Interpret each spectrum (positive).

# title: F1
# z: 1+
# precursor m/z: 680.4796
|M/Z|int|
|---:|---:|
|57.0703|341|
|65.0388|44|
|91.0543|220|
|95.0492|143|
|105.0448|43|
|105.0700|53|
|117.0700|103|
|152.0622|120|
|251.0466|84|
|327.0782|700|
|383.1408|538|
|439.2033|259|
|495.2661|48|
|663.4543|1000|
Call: [M+NH4]+ of C42H63O4P; probably Tris(2,4-di-tert-butylphenyl)phosphate, CC(C)(C)c1ccc(OP(=O)(Oc2ccc(C(C)(C)C)cc2C(C)(C)C)Oc2ccc(C(C)(C)C)cc2C(C)(C)C)c(C(C)(C)C)c1 or a near isomer. Likely class: Organic phosphoric acids and derivatives. RT = 0.9 min CE 53.
Fragment ions: 57.0703 C4H9+; 65.0388 C5H5+; 91.0543 C7H7+; 95.0492 C6H7O+; 105.0700 C8H9+; 117.0700 C9H9+; 251.0466 C12H12O4P+; 327.0782 C18H16O4P+; 383.1408 C22H24O4P+; 439.2033 C26H32O4P+; 495.2661 C30H40O4P+; 663.4543 C42H64O4P+
Possible structures for C42H63O4P [M+NH4]+ (probability): Tris(2,4-di-tert-butylphenyl)phosphate, CC(C)(C)c1ccc(OP(=O)(Oc2ccc(C(C)(C)C)cc2C(C)(C)C)Oc2ccc(C(C)(C)C)cc2C(C)(C)C)c(C(C)(C)C)c1 (0.34); tris(3,5-ditert-butylphenyl) phosphate, CC(C)(C)c1cc(OP(=O)(Oc2cc(C(C)(C)C)cc(C(C)(C)C)c2)Oc2cc(C(C)(C)C)cc(C(C)(C)C)c2)cc(C(C)(C)C)c1 (0.06); tris[4-(2,4,4-trimethylpentan-2-yl)phenyl] phosphate, CC(C)(C)CC(C)(C)c1ccc(OP(=O)(Oc2ccc(C(C)(C)CC(C)(C)C)cc2)Oc2ccc(C(C)(C)CC(C)(C)C)cc2)cc1 (0.05); tris(3,4-ditert-butylphenyl) phosphate, CC(C)(C)c1ccc(OP(=O)(Oc2ccc(C(C)(C)C)c(C(C)(C)C)c2)Oc2ccc(C(C)(C)C)c(C(C)(C)C)c2)cc1C(C)(C)C (0.03); none of these (0.52)

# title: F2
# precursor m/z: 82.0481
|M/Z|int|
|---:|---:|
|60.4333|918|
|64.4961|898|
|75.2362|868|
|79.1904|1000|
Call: Tentative composition C4H5N2+. What was isolated is the M+1 isotope of that ion. RT = 0.9 min CE 53.

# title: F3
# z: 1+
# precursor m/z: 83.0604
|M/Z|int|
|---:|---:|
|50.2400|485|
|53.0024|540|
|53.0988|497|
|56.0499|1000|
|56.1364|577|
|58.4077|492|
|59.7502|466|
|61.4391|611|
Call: C4H7N2+; most likely C4H6N2 as [M+H]+. No structure assigned. Much of the strong signal is not assigned to this ion. RT = 0.8 min CE 53.

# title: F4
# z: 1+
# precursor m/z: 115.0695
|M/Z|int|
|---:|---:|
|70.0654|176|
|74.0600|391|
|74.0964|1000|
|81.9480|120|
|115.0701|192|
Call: Tentative composition C4H8N3O+. What was isolated is the M+1 isotope of that ion. RT = 0.7 min CE 53.

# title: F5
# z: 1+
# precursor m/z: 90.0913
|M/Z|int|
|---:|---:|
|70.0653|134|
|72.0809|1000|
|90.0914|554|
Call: [M+H]+ of C4H11NO, probably Dimethylethanolamine, CN(C)CCO. Likely class: Organonitrogen compounds. RT = 0.8 min CE 53.
Fragment ions: 72.0809 C4H10N+; 90.0914 C4H12NO+ (precursor)
Possible structures for C4H11NO [M+H]+ (probability): Dimethylethanolamine, CN(C)CCO (0.77); none of these (0.23)

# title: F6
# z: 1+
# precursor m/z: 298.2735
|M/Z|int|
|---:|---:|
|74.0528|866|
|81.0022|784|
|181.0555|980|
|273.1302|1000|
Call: Tentative composition C18H36NO2+. Much of the strong signal is not assigned to this ion. RT = 0.7 min CE 53.

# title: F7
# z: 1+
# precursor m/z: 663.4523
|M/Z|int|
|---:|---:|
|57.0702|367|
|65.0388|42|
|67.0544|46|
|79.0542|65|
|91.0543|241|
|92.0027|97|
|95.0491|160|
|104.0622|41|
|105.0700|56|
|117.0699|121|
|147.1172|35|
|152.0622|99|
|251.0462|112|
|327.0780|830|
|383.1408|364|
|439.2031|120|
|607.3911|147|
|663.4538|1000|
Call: C42H64O4P+; most likely C42H63O4P as [M+H]+. No structure assigned. Likely class: Organic phosphoric acids and derivatives. RT = 0.9 min CE 53.
Fragment ions: 57.0702 C4H9+; 65.0388 C5H5+; 67.0544 C5H7+; 79.0542 C6H7+; 91.0543 C7H7+; 95.0491 C6H7O+; 105.0700 C8H9+; 117.0699 C9H9+; 147.1172 C11H15+; 152.0622 C12H8+•; 251.0462 C12H12O4P+; 327.0780 C18H16O4P+; 383.1408 C22H24O4P+; 439.2031 C26H32O4P+; 607.3911 C38H56O4P+; 663.4538 C42H64O4P+ (precursor)
Possible structures for C42H63O4P [M+H]+ (probability): Tris(2,4-di-tert-butylphenyl)phosphate, CC(C)(C)c1ccc(OP(=O)(Oc2ccc(C(C)(C)C)cc2C(C)(C)C)Oc2ccc(C(C)(C)C)cc2C(C)(C)C)c(C(C)(C)C)c1 (0.24); tris(3,4-ditert-butylphenyl) phosphate, CC(C)(C)c1ccc(OP(=O)(Oc2ccc(C(C)(C)C)c(C(C)(C)C)c2)Oc2ccc(C(C)(C)C)c(C(C)(C)C)c2)cc1C(C)(C)C (0.04); tris[4-(2,4,4-trimethylpentan-2-yl)phenyl] phosphate, CC(C)(C)CC(C)(C)c1ccc(OP(=O)(Oc2ccc(C(C)(C)CC(C)(C)C)cc2)Oc2ccc(C(C)(C)CC(C)(C)C)cc2)cc1 (0.04); tris[2-(2,4,4-trimethylpentan-2-yl)phenyl] phosphate, CC(C)(C)CC(C)(C)c1ccccc1OP(=O)(Oc1ccccc1C(C)(C)CC(C)(C)C)Oc1ccccc1C(C)(C)CC(C)(C)C (0.03); none of these (0.65)

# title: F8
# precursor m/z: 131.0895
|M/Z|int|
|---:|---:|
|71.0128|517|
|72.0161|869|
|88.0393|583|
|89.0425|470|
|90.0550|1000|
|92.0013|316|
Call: C6H12NO2+; most likely C6H11NO2 as [M+H]+. No structure assigned. What was isolated is the M+1 isotope of that ion. The spectrum may be mixed. RT = 0.7 min CE 53.

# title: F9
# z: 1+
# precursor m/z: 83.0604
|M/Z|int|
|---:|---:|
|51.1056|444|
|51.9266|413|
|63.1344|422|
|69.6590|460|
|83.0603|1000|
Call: Composition C4H7N2+; not identified further. A better scan would help confirm this. Much of the strong signal is not assigned to this ion. RT = 0.8 min CE 53.

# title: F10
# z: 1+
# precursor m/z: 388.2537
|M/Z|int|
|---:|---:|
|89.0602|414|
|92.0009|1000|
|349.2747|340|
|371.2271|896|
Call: Tentative composition C16H38NO9+. A better scan would help confirm this. Much of the strong signal is not assigned to this ion. RT = 0.7 min CE 53.

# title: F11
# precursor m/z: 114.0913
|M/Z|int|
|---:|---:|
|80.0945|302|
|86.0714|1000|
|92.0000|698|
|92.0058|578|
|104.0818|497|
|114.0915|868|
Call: Tentative composition C6H12NO+. The spectrum may be mixed. RT = 0.7 min CE 53.

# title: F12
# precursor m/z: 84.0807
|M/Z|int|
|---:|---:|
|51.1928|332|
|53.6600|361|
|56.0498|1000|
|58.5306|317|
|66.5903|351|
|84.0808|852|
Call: Composition C5H10N+; not identified further. A better scan would help confirm this. The spectrum may be mixed. RT = 0.8 min CE 53.

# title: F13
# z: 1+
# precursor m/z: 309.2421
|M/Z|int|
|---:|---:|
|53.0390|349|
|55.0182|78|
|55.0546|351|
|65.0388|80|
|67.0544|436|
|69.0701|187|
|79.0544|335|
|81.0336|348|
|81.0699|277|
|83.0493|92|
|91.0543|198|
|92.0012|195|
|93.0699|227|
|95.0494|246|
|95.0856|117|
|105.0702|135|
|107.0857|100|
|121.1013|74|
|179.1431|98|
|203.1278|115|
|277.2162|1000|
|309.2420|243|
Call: Tentatively the lipid FA 18:3;O methyl ester (C19H32O3, [M+H]+). RT = 0.9 min CE 53.
Fragment ions: 53.0390 C4H5+; 55.0182 C3H3O+; 55.0546 C4H7+; 65.0388 C5H5+; 67.0544 C5H7+; 69.0701 C5H9+; 79.0544 C6H7+; 81.0336 C5H5O+; 81.0699 C6H9+; 83.0493 C5H7O+; 91.0543 C7H7+; 93.0699 C7H9+; 95.0494 C6H7O+; 95.0856 C7H11+; 105.0702 C8H9+; 107.0857 C8H11+; 121.1013 C9H13+; 179.1431 C12H19O+; 277.2162 C18H29O2+; 309.2420 C19H33O3+ (precursor)

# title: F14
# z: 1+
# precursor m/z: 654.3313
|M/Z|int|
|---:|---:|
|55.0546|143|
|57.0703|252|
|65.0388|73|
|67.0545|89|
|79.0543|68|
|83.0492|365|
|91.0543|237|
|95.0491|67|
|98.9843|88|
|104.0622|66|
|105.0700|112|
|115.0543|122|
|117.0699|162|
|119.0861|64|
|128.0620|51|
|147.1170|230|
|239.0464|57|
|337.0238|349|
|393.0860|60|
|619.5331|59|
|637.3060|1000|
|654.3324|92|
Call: Tentatively CC(C)(C)c1ccc(OP2(=O)OCC3(CO2)COP(=O)(Oc2ccc(C(C)(C)C)cc2C(C)(C)C)OC3)c(C(C)(C)C)c1 (C33H50O8P2, [M+NH4]+). RT = 0.9 min CE 53.
Fragment ions: 55.0546 C4H7+; 57.0703 C4H9+; 65.0388 C5H5+; 67.0545 C5H7+; 79.0543 C6H7+; 83.0492 C5H7O+; 91.0543 C7H7+; 95.0491 C6H7O+; 98.9843 H4O4P+; 105.0700 C8H9+; 115.0543 C9H7+; 117.0699 C9H9+; 119.0861 C9H11+; 147.1170 C11H15+; 239.0464 C11H12O4P+; 337.0238 C11H15O8P2+; 393.0860 C15H23O8P2+; 637.3060 C33H51O8P2+; 654.3324 C33H54NO8P2+ (precursor)
Possible structures for C33H50O8P2 [M+NH4]+ (probability): CC(C)(C)c1ccc(OP2(=O)OCC3(CO2)COP(=O)(Oc2ccc(C(C)(C)C)cc2C(C)(C)C)OC3)c(C(C)(C)C)c1 (0.61); none of these (0.39)

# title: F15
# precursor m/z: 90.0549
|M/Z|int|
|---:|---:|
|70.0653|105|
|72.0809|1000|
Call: Composition C3H8NO2+; not identified further. Much of the strong signal is not assigned to this ion. The spectrum may be mixed. RT = 0.8 min CE 53.

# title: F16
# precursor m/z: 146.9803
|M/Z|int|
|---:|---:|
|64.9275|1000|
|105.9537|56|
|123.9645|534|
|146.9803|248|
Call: Likely inorganic or metal-containing ion. RT = 0.8 min CE 53.

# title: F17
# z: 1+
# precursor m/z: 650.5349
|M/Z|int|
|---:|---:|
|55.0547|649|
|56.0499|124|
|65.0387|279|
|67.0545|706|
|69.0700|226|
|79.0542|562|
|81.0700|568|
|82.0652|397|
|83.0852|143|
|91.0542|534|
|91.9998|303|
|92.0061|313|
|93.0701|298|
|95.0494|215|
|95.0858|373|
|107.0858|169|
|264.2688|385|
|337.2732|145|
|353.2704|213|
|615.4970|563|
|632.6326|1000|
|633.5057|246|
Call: Tentative composition C39H72NO6+. RT = 0.9 min CE 53.
Fragment ions: 55.0547 C4H7+; 65.0387 C5H5+; 67.0545 C5H7+; 69.0700 C5H9+; 79.0542 C6H7+; 81.0700 C6H9+; 83.0852 C6H11+; 91.0542 C7H7+; 93.0701 C7H9+; 95.0494 C6H7O+; 95.0858 C7H11+; 107.0858 C8H11+; 264.2688 C18H34N+; 337.2732 C21H37O3+; 615.4970 C39H67O5+

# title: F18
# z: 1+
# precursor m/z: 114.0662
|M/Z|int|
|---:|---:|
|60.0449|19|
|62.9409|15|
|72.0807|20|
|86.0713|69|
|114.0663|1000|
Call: C4H8N3O+; most likely C4H7N3O as [M+H]+. No structure assigned. RT = 0.8 min CE 53.
Fragment ions: 60.0449 C2H6NO+; 86.0713 C3H8N3+; 114.0663 C4H8N3O+ (precursor)
Possible structures for C4H7N3O [M+H]+ (probability): Creatinine, CN1CC(=O)NC1=N (0.11); none of these (0.89)

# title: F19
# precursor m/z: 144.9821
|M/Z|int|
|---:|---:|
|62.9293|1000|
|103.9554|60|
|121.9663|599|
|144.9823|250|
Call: Likely inorganic or metal-containing ion. RT = 0.8 min CE 53.

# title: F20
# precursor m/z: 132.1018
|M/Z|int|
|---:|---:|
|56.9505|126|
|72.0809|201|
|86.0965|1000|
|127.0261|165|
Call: C6H14NO2+; most likely C6H13NO2 as [M+H]+. No structure assigned. RT = 0.8 min CE 53.
Fragment ions: 72.0809 C4H10N+; 86.0965 C5H12N+
Possible structures for C6H13NO2 [M+H]+ (probability): Isoleucine, CCC(C)C(N)C(=O)O (0.27); Leucine, CC(C)CC(N)C(=O)O (0.03); none of these (0.70)

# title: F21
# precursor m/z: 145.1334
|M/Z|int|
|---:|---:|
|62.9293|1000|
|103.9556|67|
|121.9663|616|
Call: Composition C7H17N2O+; not identified further. This ion alone may not settle the call. Much of the strong signal is not assigned to this ion. The spectrum may be mixed. RT = 0.7 min CE 53.

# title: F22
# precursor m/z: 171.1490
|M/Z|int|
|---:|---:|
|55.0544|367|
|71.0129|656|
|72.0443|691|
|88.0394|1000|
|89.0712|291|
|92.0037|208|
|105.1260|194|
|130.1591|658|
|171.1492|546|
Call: Composition C9H19N2O+; not identified further. A better scan would help confirm this. Much of the strong signal is not assigned to this ion. RT = 0.7 min CE 53.

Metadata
Mass spectrometer: Thermo Q Exactive Orbitrap
Sample: run type: pooled QC; material: Duodenum; chromatography: HILIC; Merck SeQuant ZIC-HILIC (150 x 2.1 mm, 5 µm); sample source: Quality Control; treatment group: Quality Control
Dataset: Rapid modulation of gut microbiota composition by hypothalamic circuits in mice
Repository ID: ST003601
